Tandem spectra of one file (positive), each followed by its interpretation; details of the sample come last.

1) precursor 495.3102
159.0806: 1.00 = C11H11O+
109.0651: 0.22 = C7H9O+
145.1013: 0.20
135.0808: 0.17 = C9H11O+
105.0703: 0.12 = C8H9+
237.1274: 0.12 = C17H17O+
185.0960: 0.11 = C13H13O+
119.0861: 0.10 = C9H11+
197.0962: 0.10 = C14H13O+
121.0654: 0.09 = C8H9O+
143.0855: 0.09 = C11H11+
149.0964: 0.09 = C10H13O+
173.0965: 0.08 = C12H13O+
129.0700: 0.08 = C10H9+
212.1194: 0.08
295.1687: 0.08
81.0706: 0.08 = C6H9+
107.0860: 0.08 = C8H11+
147.0807: 0.08 = C10H11O+
131.0855: 0.07 = C10H11+
95.0496: 0.07 = C6H7O+
95.0860: 0.06 = C7H11+
ID: Ion formula probably C31H43O5+. (p = 0.82). RT = 10.9 min

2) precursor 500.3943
315.1801: 1.00
121.0650: 0.71 = C8H9O+
89.0603: 0.67
133.0860: 0.56
165.0910: 0.52 = C10H13O2+
209.1171: 0.22 = C12H17O3+
483.3683: 0.19 = C28H51O6+ (NH3 lost)
333.2787: 0.15
85.1018: 0.15 = C6H13+
289.2528: 0.12
177.1122: 0.08
93.0704: 0.08 = C7H9+
147.0806: 0.08 = C10H11O+
227.1274: 0.06
271.1541: 0.04
91.0548: 0.04
135.0806: 0.03
87.0446: 0.03
163.1114: 0.02
149.0963: 0.02
139.0755: 0.02
ID: Ion formula C28H54NO6+; adduct and structure open. Likely class: Benzene and substituted derivatives. (p = 0.96). RT = 11.1 min

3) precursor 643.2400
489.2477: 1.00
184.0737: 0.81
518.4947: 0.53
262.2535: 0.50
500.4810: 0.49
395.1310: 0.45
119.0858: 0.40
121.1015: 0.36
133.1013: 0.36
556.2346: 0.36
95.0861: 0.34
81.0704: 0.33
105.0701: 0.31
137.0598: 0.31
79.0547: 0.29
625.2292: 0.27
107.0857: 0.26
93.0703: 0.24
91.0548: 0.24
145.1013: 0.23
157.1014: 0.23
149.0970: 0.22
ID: Fragments with one fitting formula: 157.1014 C12H13+, 149.0970 C10H13O+, 119.0858 C9H11+, 107.0857 C8H11+, 105.0701 C8H9+, 95.0861 C7H11+, 93.0703 C7H9+, 91.0548 C7H7+, 81.0704 C6H9+, 79.0547 C6H7+. No confident formula. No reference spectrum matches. RT = 10.3 min

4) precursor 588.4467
89.0602: 1.00
133.0860: 0.74
121.0648: 0.41 = C8H9O+
333.2795: 0.34
165.0912: 0.30 = C10H13O2+
403.2338: 0.24 = C20H35O8+ (C12H27N lost)
571.4170: 0.17
85.1017: 0.14 = C6H13+
289.2523: 0.13
209.1171: 0.13 = C12H17O3+
135.0807: 0.12 = C9H11O+
177.1124: 0.11
87.0445: 0.10 = C4H7O2+
147.0802: 0.09 = C10H11O+
149.0961: 0.09 = C10H13O+
107.0859: 0.08 = C8H11+
93.0703: 0.08 = C7H9+
91.0547: 0.07 = C7H7+
163.1121: 0.07 = C11H15O+
145.1016: 0.06
119.0862: 0.05 = C9H11+
81.0705: 0.05 = C6H9+
ID: Tentatively CCCCCCCCCCCCc1ccc(OCCOCCOCCOCCOCCOCCOCCO)cc1 or a related isomer (C32H58O8, [M+NH4]+). (p = 0.51). RT = 11.2 min.
Structure candidates for C32H58O8 [M+NH4]+, most likely first: CCCCCCCCCCCCc1ccc(OCCOCCOCCOCCOCCOCCOCCO)cc1: 0.09; CCCCCCCCCCC(C)c1ccc(OCCOCCOCCOCCOCCOCCOCCO)cc1 (in silico): 0.03; something else: 0.88

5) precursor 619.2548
532.2098: 1.00
472.2264: 0.92
497.1976: 0.34
488.2200: 0.33 = C28H30N3O5+ (C8H5NO lost)
471.2189: 0.26
487.2116: 0.22
498.2057: 0.20
515.2015: 0.16
457.2025: 0.14
543.2390: 0.10
443.2231: 0.10
473.1978: 0.09
133.1017: 0.07
559.2075: 0.07
470.2093: 0.06 = C28H28N3O4+ (C8H7NO2 lost)
486.2057: 0.06
469.1987: 0.05
81.0705: 0.04
547.2402: 0.04
499.2116: 0.04
483.1799: 0.04
575.2638: 0.04
ID: Ion C36H35N4O6+, likely [M+H]+ of C36H34N4O6; structure open. A better scan would help confirm this. (p = 0.86). RT = 11.2 min

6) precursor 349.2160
133.1013: 1.00
317.2106: 0.28
349.2184: 0.15 = C24H29O2+ (precursor)
135.0806: 0.11 = C9H11O+
171.1175: 0.10 = C13H15+ (C11H14O2 lost)
95.0860: 0.10 = C7H11+
119.0858: 0.10 = C9H11+
107.0860: 0.09 = C8H11+
157.1019: 0.08 = C12H13+ (C12H16O2 lost)
109.1019: 0.08 = C8H13+
145.1018: 0.08
331.1530: 0.07
121.1014: 0.07
93.0703: 0.07 = C7H9+
159.1173: 0.07 = C12H15+ (C12H14O2 lost)
261.1852: 0.07 = C17H25O2+ (C7H4 lost)
123.1171: 0.07 = C9H15+
105.0703: 0.07 = C8H9+
143.0854: 0.06 = C11H11+
91.0548: 0.06 = C7H7+
95.0496: 0.06 = C6H7O+
229.1238: 0.06 = C15H17O2+ (C9H12 lost)
ID: Ion formula probably C24H29O2+. This ion alone may not settle the call. (p = 0.87). RT = 11.1 min

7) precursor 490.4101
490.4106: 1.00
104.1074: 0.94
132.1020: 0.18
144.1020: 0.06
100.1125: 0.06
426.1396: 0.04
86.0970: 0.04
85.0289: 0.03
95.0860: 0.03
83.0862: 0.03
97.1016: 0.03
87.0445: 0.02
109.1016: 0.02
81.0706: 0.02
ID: Fragments with one fitting formula: 144.1020 C7H14NO2+, 132.1020 C6H14NO2+, 104.1074 C5H14NO+, 100.1125 C6H14N+. Candidate ion formulas, none certain: C27H56NO6+ (93% of fragment height). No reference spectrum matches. RT = 10.3 min

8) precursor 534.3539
104.1074: 1.00 = C5H14NO+
475.2797: 0.86 = C22H45NaO7P+ (C3H9N lost)
184.0734: 0.61
86.0970: 0.25 = C5H12N+
185.0773: 0.15
534.3536: 0.12 = C25H54NNaO7P+ (precursor)
186.0780: 0.12
431.2537: 0.09 = C20H41NaO6P+ (C5H13NO lost)
125.0002: 0.06
95.0861: 0.05 = C7H11+
107.0860: 0.04 = C8H11+
119.0856: 0.04
146.9817: 0.04
133.1011: 0.04
81.0704: 0.04
452.3009: 0.03
145.1012: 0.03
105.0703: 0.03
121.1011: 0.03
109.0651: 0.02
93.0704: 0.02
131.0856: 0.02
ID: Tentatively 1-O-(2-methoxyhexadecyl)-glycerol-3-phosphocholine, CCCCCCCCCCCCCCC(COCC(O)COP(=O)([O-])OCC[N+](C)(C)C)OC or a related isomer (C25H54NO7P, [M+Na]+). Likely class: Glycerophospholipids. This ion alone may not settle the call. (p = 0.50). RT = 10.2 min

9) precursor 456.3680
271.1538: 1.00
121.0650: 0.93 = C8H9O+
165.0910: 0.56 = C10H13O2+
89.0602: 0.55
133.0860: 0.30
85.1017: 0.22 = C6H13+
209.1172: 0.13 = C12H17O3+
93.0704: 0.12 = C7H9+
147.0804: 0.07 = C10H11O+
177.1122: 0.07
183.1018: 0.05 = C10H15O3+
439.3413: 0.05
289.2526: 0.05
95.0496: 0.04
333.2791: 0.04
91.0547: 0.03
227.1279: 0.03
ID: Ion C26H50NO5+, likely [M+NH4]+ of C26H46O5; structure open. (p = 0.98). RT = 11.1 min

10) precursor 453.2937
299.2579: 1.00
155.0105: 0.52
95.0861: 0.47 = C7H11+
133.1015: 0.37
81.0704: 0.36 = C6H9+
453.2939: 0.35 = C22H42N2NaO6+ (precursor)
109.1015: 0.34 = C8H13+
93.0705: 0.32 = C7H9+
119.0858: 0.30 = C9H11+
121.1014: 0.30
105.0702: 0.28 = C8H9+
145.1011: 0.27
147.1170: 0.26 = C11H15+
107.0857: 0.25 = C8H11+
435.1880: 0.22
109.0652: 0.20 = C7H9O+
131.0858: 0.20 = C10H11+
355.2635: 0.19
171.1171: 0.19 = C13H15+
173.0965: 0.18 = C12H13O+
91.0550: 0.18 = C7H7+
123.0807: 0.18 = C8H11O+
ID: Ion C22H42N2NaO6+, likely [M+Na]+ of C22H42N2O6; structure open. This ion alone may not settle the call. (p = 0.92). RT = 10.3 min

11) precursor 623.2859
119.0857: 1.00 = C9H11+
157.1012: 0.78 = C12H13+
165.0910: 0.70 = C10H13O2+
121.1013: 0.70
105.0702: 0.69 = C8H9+
531.3470: 0.67
221.1538: 0.57 = C14H21O2+
133.1011: 0.57
171.1167: 0.55 = C13H15+
143.0856: 0.54 = C11H11+
221.1324: 0.52 = C17H17+
145.1011: 0.49
209.1325: 0.47 = C16H17+
147.0804: 0.47 = C10H11O+
107.0860: 0.46 = C8H11+
131.0854: 0.46 = C10H11+
151.0752: 0.44 = C9H11O2+
207.1168: 0.42 = C16H15+
203.1432: 0.42 = C14H19O+
235.1481: 0.40 = C18H19+
169.1011: 0.40 = C13H13+
207.1381: 0.39 = C13H19O2+
ID: Ion formula probably C36H39N4O6+. This ion alone may not settle the call. (p = 0.68). RT = 11.0 min

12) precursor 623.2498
531.3475: 1.00
119.0857: 0.73 = C9H11+
623.2492: 0.70 = C35H35N4O7+ (precursor)
221.1541: 0.69 = C14H21O2+
105.0703: 0.66 = C8H9+
121.1014: 0.61
157.1013: 0.61 = C12H13+
165.0909: 0.58 = C10H13O2+
263.1794: 0.54 = C20H23+
133.1013: 0.52
221.1326: 0.50 = C17H17+
145.1011: 0.46
471.3260: 0.46
107.0858: 0.44 = C8H11+
143.0857: 0.44 = C11H11+
183.1171: 0.41 = C14H15+
536.2413: 0.41
169.1012: 0.40 = C13H13+
171.1165: 0.40 = C13H15+
207.1170: 0.39 = C16H15+
203.1433: 0.38 = C14H19O+
209.1326: 0.38 = C16H17+
ID: Ion formula probably C35H35N4O7+. This ion alone may not settle the call. (p = 0.64). RT = 11.1 min

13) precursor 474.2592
285.2425: 1.00 = C17H33O3+ (C4H9NNaO4P lost)
431.2170: 0.72 = C19H37NaO7P+ (C2H5N lost)
311.2574: 0.21 = C17H36NaO3+ (C4H6NO4P lost)
413.2060: 0.20
474.2586: 0.18 = C21H42NNaO7P+ (precursor)
95.0861: 0.15 = C7H11+
421.2374: 0.12 = C20H38O7P+ (CH4NNa lost)
81.0705: 0.12 = C6H9+
155.0102: 0.11
109.1013: 0.10 = C8H13+
104.1076: 0.09 = C5H14NO+
107.0861: 0.08 = C8H11+
120.9664: 0.07
195.0034: 0.07 = C3H9NaO6P+
333.1429: 0.06
133.1013: 0.06
98.9848: 0.06
123.1171: 0.06 = C9H15+
159.1171: 0.05 = C12H15+
119.0860: 0.05 = C9H11+
93.0704: 0.05 = C7H9+
91.0547: 0.05 = C7H7+
ID: Likely the lipid LPE 16:1 (C21H42NO7P, [M+Na]+). (p = 0.75). RT = 9.8 min

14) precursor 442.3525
271.1538: 1.00
121.0650: 0.69 = C8H9O+
165.0910: 0.47 = C10H13O2+
89.0602: 0.44
133.0860: 0.23
85.1017: 0.22 = C6H13+
209.1170: 0.12 = C12H17O3+
93.0704: 0.09 = C7H9+
147.0803: 0.06 = C10H11O+
425.3273: 0.06 = C25H45O5+ (NH3 lost)
177.1118: 0.05
183.1014: 0.04 = C10H15O3+
95.0496: 0.04 = C6H7O+
319.2628: 0.04
275.2375: 0.04
227.1277: 0.03
91.0547: 0.03
119.0856: 0.02
ID: Ion C25H48NO5+, likely [M+NH4]+ of C25H44O5; structure open. (p = 0.88). RT = 11.0 min

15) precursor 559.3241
261.0368: 1.00 = C6H14O9P+
98.9846: 0.85 = H4O4P+
109.0287: 0.48 = C6H5O2+
75.0447: 0.47 = C3H7O2+
81.0341: 0.36 = C5H5O+
85.1017: 0.26 = C6H13+
163.0602: 0.22 = C6H11O5+
127.0390: 0.18 = C6H7O3+
184.0736: 0.15 = C9H12O4+•
559.3201: 0.15 = C25H52O11P+ (precursor)
299.2941: 0.14
104.1074: 0.11
133.1015: 0.09
155.0106: 0.09 = C3H8O5P+
99.0445: 0.08 = C5H7O2+
81.0706: 0.08 = C6H9+
85.0289: 0.08 = C4H5O2+
149.0964: 0.07 = C10H13O+
95.0861: 0.07 = C7H11+
185.0769: 0.07
109.0654: 0.07 = C7H9O+
105.0703: 0.07 = C8H9+
ID: A weak lead: LPI O-16:0, C25H51O11P, [M+H]+. (p = 0.63). RT = 10.5 min

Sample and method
Source given for the study: environmental samples
Acquired on: Q Exactive
Study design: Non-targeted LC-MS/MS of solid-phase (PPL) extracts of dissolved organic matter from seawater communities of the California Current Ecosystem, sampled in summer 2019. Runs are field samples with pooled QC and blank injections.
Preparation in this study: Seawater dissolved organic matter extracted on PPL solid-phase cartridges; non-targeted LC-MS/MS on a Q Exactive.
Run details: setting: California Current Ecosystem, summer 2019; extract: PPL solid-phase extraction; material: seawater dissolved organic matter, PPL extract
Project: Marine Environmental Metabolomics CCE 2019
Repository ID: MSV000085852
